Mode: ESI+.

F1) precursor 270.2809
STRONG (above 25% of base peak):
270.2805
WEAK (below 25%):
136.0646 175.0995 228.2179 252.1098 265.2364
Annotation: Best ion formula, uncertain: C17H36NO+. A better scan would help confirm this. Elutes at 10.3 min.

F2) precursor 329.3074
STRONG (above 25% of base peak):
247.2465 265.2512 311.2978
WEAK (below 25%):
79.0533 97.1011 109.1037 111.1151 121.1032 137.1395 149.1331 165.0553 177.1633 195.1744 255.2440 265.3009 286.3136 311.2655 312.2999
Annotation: Best ion formula, uncertain: C20H41O3+. Elutes at 10.4 min.

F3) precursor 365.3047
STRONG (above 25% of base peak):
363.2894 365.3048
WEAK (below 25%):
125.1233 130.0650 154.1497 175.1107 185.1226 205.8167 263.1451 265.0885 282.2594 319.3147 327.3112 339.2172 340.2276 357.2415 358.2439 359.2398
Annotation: Ion formula C21H42NaO3+; adduct and structure open. Another ion of the same compound would help confirm this. Elutes at 10.5 min.

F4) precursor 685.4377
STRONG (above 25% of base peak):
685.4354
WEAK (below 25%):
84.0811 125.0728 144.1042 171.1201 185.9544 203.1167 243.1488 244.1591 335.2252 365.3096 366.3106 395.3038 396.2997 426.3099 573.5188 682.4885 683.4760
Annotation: By mass alone: 84.0811 C5H10N+. Commonly read as 84.0811 (lysine or pipecolate immonium), though other structures fit. No confident formula. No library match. Elutes at 10.3 min.

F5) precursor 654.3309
STRONG (above 25% of base peak):
581.2454 [C29H43O8P2+ (loss of C4H11N)] 637.3049 [C33H51O8P2+ (loss of NH3)] 638.3120
WEAK (below 25%):
337.0272 337.2788 338.2718 339.2878 [C21H39O3+] 393.0866 [C15H23O8P2+] 394.0983 [C18H22NO5P2+] 525.1854 [C25H35O8P2+ (loss of C8H19N)] 526.1799 [C24H34NO8P2+ (loss of C9H20)] 582.2485 639.3104 640.3042 650.4250 650.9136 651.4340 652.4315
Annotation: Best ion formula, uncertain: C33H54NO8P2+. The call may need more than this one scan. Elutes at 10.3 min.
Candidates for C33H50O8P2 [M+NH4]+, with the chance of each: CC(C)(C)c1ccc(OP2(=O)OCC3(CO2)COP(=O)(Oc2ccc(C(C)(C)C)cc2C(C)(C)C)OC3)c(C(C)(C)C)c1, p=0.30; other, p=0.70

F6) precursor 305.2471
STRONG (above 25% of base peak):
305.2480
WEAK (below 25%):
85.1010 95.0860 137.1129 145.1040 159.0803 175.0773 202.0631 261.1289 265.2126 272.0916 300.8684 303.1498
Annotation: Best ion formula, uncertain: C18H34NaO2+. Another ion of the same compound would help confirm this. Elutes at 10.5 min.

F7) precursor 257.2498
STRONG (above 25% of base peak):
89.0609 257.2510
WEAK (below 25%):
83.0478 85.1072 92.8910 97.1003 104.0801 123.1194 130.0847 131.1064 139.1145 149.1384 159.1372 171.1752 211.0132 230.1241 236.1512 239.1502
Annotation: By mass alone: 89.0609 C4H9O2+. Commonly read as 89.0609 (polyethylene glycol unit), though other structures fit. No confident formula. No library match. Elutes at 10.3 min.

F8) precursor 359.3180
STRONG (above 25% of base peak):
267.2707 [C18H35O+ (loss of C3H8O3)] 341.3051 [C21H41O3+ (loss of H2O)] 342.3064
WEAK (below 25%):
95.0852 [C7H11+] 96.0905 97.1022 [C7H13+] 108.9568 109.1001 [C8H13+] 111.1167 [C8H15+] 141.1638 [C10H21+] 169.2021 249.2608 267.2234 268.2667 285.2811 [C18H37O2+ (loss of C3H6O2)] 339.2157 356.0621 357.2825
Annotation: A weak lead: MG 18:0, C21H42O4, [M+H]+. Elutes at 10.5 min.

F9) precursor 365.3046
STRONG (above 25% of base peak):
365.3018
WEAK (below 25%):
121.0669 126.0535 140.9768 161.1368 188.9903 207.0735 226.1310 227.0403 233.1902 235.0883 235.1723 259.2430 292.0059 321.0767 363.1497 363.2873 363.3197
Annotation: Best ion formula, uncertain: C21H42NaO3+. A better scan would help confirm this. Elutes at 10.4 min.

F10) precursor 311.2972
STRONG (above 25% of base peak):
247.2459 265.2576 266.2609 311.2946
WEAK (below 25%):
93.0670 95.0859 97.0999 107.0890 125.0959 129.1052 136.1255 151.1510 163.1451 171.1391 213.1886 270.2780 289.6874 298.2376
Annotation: Best ion formula, uncertain: C20H39O2+. Much of the strong signal is not assigned to this ion. Elutes at 10.4 min.

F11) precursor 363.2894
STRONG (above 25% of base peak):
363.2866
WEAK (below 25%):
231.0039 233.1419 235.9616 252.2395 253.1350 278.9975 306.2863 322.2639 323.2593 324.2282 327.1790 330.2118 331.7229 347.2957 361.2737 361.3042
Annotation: Best ion formula, uncertain: C21H40NaO3+. Another ion of the same compound would help confirm this. Elutes at 10.4 min.

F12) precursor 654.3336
STRONG (above 25% of base peak):
581.2400 [C29H43O8P2+ (loss of C4H11N)] 637.3071 [C33H51O8P2+ (loss of NH3)] 638.3090
WEAK (below 25%):
95.0847 [C7H11+] 337.0287 337.2725 [C21H37O3+] 338.2764 339.2909 393.0875 [C15H23O8P2+] 469.1238 525.1742 [C25H35O8P2+ (loss of C8H19N)] 526.1876 581.1821 582.2454 583.2322 650.4115 651.4446 654.3417
Annotation: Best ion formula, uncertain: C33H54NO8P2+. The call may need more than this one scan. Elutes at 10.3 min.
Candidates for C33H50O8P2 [M+NH4]+, with the chance of each: CC(C)(C)c1ccc(OP2(=O)OCC3(CO2)COP(=O)(Oc2ccc(C(C)(C)C)cc2C(C)(C)C)OC3)c(C(C)(C)C)c1, p=0.30; other, p=0.70

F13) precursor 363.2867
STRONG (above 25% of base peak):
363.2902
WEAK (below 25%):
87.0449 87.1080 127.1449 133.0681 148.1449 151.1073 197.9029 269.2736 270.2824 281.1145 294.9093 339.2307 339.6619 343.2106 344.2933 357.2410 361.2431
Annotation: By mass alone: 148.1449 C6H18N3O+, 87.0449 C4H7O2+. No confident formula. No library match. Elutes at 10.4 min.

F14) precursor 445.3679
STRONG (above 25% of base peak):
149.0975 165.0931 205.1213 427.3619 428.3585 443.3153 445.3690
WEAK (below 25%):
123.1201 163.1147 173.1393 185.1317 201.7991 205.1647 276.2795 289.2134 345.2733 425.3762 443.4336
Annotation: Best ion formula, uncertain: C29H49O3+. Much of the strong signal is not assigned to this ion. Elutes at 10.1 min.

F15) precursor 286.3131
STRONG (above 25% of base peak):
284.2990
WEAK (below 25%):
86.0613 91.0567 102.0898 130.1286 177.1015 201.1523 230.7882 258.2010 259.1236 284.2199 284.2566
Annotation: Ion formula C18H40NO+; adduct and structure open. A better scan would help confirm this. Elutes at 10.4 min.

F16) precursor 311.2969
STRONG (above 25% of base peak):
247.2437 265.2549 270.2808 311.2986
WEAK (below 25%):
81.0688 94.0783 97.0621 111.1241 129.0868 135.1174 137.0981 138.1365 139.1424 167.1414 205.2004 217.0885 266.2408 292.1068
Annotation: Mass differences fit C2H7N to 266.2408, C2H6O to 265.2549. No confident formula. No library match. Elutes at 10.3 min.

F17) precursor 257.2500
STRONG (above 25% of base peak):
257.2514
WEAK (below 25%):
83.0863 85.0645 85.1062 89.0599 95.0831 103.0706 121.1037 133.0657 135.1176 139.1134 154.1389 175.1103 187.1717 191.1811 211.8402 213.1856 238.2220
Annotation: By mass alone: 89.0599 C4H9O2+, 83.0863 C6H11+. Commonly read as 89.0599 (polyethylene glycol unit), though other structures fit. No confident formula. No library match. Elutes at 10.3 min.

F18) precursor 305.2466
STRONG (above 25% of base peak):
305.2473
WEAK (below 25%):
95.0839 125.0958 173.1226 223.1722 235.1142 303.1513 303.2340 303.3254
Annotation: C20H33O2+; most likely C20H32O2 as [M+H]+. No structure assigned. Elutes at 10.5 min.

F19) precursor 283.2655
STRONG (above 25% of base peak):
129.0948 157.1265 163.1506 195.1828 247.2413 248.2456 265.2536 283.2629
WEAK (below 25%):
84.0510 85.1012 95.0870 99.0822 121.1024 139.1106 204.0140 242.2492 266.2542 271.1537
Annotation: Best ion formula, uncertain: C18H35O2+. Much of the strong signal is not assigned to this ion. Elutes at 10.5 min.

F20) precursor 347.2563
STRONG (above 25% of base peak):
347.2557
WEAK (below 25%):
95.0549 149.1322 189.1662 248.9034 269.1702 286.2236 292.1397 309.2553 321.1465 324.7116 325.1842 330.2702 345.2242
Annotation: Best ion formula, uncertain: C20H36NaO3+. A better scan would help confirm this. Elutes at 10.2 min.

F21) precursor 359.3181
STRONG (above 25% of base peak):
267.2697 [C18H35O+ (loss of C3H8O3)] 341.3069 [C21H41O3+ (loss of H2O)] 342.3100
WEAK (below 25%):
75.0444 [C3H7O2+] 81.0685 [C6H9+] 83.0835 85.0635 [C5H9O+] 85.0996 [C6H13+] 95.0863 [C7H11+] 97.1018 [C7H13+] 109.1020 [C8H13+] 111.1174 [C8H15+] 113.1343 137.1327 [C10H17+] 267.2238 268.2739 285.2794 [C18H37O2+ (loss of C3H6O2)] 303.2888 [C18H39O3+ (loss of C3H4O)]
Annotation: Probably MG 18:0, C21H42O4, as [M+H]+. Elutes at 10.5 min.

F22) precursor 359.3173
STRONG (above 25% of base peak):
85.1008 [C6H13+] 267.2697 [C18H35O+ (loss of C3H8O3)] 341.3067 [C21H41O3+ (loss of H2O)]
WEAK (below 25%):
75.0444 [C3H7O2+] 81.0686 [C6H9+] 83.0875 95.0839 [C7H11+] 97.1030 109.0996 [C8H13+] 111.1169 [C8H15+] 125.1359 137.1337 [C10H17+] 139.1555 151.1514 153.1648 [C11H21+] 268.2704 342.3086 357.2947
Annotation: A weak lead: MG 18:0, C21H42O4, [M+H]+. Elutes at 10.5 min.

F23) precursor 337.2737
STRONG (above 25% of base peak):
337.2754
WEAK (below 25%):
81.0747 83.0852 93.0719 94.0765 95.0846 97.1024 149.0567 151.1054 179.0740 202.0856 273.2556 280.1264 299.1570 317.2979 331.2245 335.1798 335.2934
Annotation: Best ion formula, uncertain: C21H37O3+. Elutes at 10.3 min.

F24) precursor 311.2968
STRONG (above 25% of base peak):
149.1328 [C11H17+ (loss of C9H22O2)] 247.2446 [C18H31+ (loss of C2H8O2)] 248.2509 265.2543 [C18H33O+ (loss of C2H6O)] 311.2950 [C20H39O2+ (precursor)]
WEAK (below 25%):
83.0511 83.0841 [C6H11+] 95.0851 [C7H11+] 111.1220 121.1019 [C9H13+ (loss of C11H26O2)] 125.0967 [C8H13O+ (loss of C12H26O)] 135.1188 137.1323 [C10H17+ (loss of C10H22O2)] 157.1249 163.1440 177.1667 266.2606 309.1334
Annotation: C20H39O2+; most likely C20H38O2 as [M+H]+. No structure assigned. Elutes at 10.4 min.

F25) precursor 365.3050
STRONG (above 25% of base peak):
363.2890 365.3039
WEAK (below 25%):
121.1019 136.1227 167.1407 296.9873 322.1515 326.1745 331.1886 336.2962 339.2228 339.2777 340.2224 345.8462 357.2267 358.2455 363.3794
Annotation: Ion formula C21H42NaO3+; adduct and structure open. Another ion of the same compound would help confirm this. Elutes at 10.5 min.

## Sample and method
Species: Mus musculus
Acquired on: maXis
Preparation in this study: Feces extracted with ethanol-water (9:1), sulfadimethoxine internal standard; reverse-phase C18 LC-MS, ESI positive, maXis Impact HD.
This injection: health: NASH, HCC, CD8KO; material: feces; strain: C57Bl/6; time: 11 months; treatment: high-fat diet; antibiotics: none; extract: ethanol-water (9:1); method: reverse phase C18, ESI positive, maXis Impact HD; genotype: Cd8a knockout
Study: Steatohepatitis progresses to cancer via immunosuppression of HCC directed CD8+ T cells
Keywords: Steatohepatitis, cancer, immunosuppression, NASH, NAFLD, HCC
